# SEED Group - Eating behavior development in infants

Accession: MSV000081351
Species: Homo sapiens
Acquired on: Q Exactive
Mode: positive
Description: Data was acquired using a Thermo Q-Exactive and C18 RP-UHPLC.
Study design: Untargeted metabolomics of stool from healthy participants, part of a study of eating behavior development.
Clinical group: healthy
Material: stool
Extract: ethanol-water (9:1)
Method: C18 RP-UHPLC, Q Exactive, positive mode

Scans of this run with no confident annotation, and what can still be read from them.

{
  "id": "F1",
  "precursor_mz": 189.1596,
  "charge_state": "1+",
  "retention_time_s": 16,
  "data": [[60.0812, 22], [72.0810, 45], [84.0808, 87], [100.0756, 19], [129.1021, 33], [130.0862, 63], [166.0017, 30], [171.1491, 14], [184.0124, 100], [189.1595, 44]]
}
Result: Losses from the precursor: H2O to 171.1491, C3H9N to 130.0862. Composition C9H21N2O2+; not identified further.

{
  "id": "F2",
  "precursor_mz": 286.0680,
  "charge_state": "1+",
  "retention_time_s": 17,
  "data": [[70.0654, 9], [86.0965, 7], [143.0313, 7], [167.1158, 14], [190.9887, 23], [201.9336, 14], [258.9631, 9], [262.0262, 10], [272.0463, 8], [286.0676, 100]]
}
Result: Fragments with one fitting formula: 86.0965 C5H12N+, 70.0654 C4H8N+. Formula: undetermined. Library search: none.

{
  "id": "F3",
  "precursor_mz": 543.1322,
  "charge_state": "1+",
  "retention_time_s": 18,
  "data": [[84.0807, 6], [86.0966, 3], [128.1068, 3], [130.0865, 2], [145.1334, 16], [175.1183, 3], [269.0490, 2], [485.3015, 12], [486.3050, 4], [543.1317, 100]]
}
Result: Fragments with one fitting formula: 130.0865 C6H12NO2+, 86.0966 C5H12N+, 84.0807 C5H10N+. Formula: undetermined. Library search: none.
